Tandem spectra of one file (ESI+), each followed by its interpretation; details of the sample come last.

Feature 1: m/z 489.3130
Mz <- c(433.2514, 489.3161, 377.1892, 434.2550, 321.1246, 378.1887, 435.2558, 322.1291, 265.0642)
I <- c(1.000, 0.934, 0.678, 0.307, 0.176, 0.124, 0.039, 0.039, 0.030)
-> C29H46O4P+; most likely C29H45O4P as [M+H]+. No structure assigned. Estimated probability 0.88. Observed at 7.4 min.
Candidates for C29H45O4P [M+H]+, with the chance of each: bis(2,4-ditert-butylphenyl) methyl phosphate, COP(=O)(Oc1ccc(C(C)(C)C)cc1C(C)(C)C)Oc1ccc(C(C)(C)C)cc1C(C)(C)C, p=0.37; something else, p=0.63
Annotated peaks: 321.1246 C17H22O4P+ loss of C12H24; 377.1892 C21H30O4P+ loss of C8H16; 433.2514 C25H38O4P+ loss of C4H8; 489.3161 C29H46O4P+ (precursor)

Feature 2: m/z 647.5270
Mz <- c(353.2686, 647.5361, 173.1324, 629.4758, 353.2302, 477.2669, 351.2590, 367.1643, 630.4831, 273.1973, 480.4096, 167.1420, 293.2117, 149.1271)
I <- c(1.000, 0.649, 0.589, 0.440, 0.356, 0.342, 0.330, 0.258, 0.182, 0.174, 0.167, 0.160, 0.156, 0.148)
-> Small ions: 173.1324 C13H17+. Observed at 7.4 min.

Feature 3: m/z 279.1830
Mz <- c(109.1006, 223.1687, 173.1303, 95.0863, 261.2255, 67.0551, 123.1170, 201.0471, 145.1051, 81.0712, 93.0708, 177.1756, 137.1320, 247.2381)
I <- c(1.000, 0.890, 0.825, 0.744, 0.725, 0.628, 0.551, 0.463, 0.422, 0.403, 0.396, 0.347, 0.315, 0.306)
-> Small ions: 123.1170 C9H15+, 95.0863 C7H11+, 93.0708 C7H9+, 67.0551 C5H7+. Observed at 7.4 min.

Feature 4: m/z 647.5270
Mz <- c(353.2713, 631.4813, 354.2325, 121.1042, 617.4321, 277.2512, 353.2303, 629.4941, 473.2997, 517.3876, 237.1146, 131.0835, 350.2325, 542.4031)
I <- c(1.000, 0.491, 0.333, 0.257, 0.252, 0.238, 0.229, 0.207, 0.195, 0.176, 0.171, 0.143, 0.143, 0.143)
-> Unassigned. Observed at 7.4 min.

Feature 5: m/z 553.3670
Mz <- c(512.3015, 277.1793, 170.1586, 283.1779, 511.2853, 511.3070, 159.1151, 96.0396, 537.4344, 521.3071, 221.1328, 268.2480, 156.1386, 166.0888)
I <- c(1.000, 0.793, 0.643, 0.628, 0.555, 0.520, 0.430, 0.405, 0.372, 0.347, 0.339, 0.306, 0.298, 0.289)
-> Small ions: 156.1386 C9H18NO+. Observed at 7.4 min.

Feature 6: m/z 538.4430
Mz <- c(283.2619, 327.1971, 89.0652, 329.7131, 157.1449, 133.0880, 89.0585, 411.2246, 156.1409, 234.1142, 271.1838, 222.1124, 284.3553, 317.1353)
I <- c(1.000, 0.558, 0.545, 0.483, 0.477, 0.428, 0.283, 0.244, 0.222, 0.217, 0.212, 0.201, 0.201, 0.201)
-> Small ions: 157.1449 C7H17N4+. Observed at 7.4 min.

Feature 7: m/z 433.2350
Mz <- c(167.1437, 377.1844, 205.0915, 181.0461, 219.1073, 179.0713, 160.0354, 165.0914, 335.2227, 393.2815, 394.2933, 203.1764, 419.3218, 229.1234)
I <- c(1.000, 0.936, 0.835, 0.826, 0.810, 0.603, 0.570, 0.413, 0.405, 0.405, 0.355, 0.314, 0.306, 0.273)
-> Small ions: 167.1437 C11H19O+. Observed at 7.4 min.

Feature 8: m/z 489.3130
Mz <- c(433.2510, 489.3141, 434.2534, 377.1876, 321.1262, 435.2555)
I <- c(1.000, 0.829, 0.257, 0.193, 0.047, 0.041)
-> C29H46O4P+; most likely C29H45O4P as [M+H]+. No structure assigned. This scan alone may not settle the call. Estimated probability 0.85. Observed at 7.4 min.
Candidates for C29H45O4P [M+H]+, with the chance of each: bis(2,4-ditert-butylphenyl) methyl phosphate, COP(=O)(Oc1ccc(C(C)(C)C)cc1C(C)(C)C)Oc1ccc(C(C)(C)C)cc1C(C)(C)C, p=0.33; something else, p=0.67
Annotated peaks: 321.1262 C17H22O4P+ loss of C12H24; 377.1876 C21H30O4P+ loss of C8H16; 433.2510 C25H38O4P+ loss of C4H8; 489.3141 C29H46O4P+ (precursor)

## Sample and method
Organism or sample type: Lecanicillium psalliotae
MS platform: Xevo TQ MS
Run details: strain: H35; medium: oats
Dataset: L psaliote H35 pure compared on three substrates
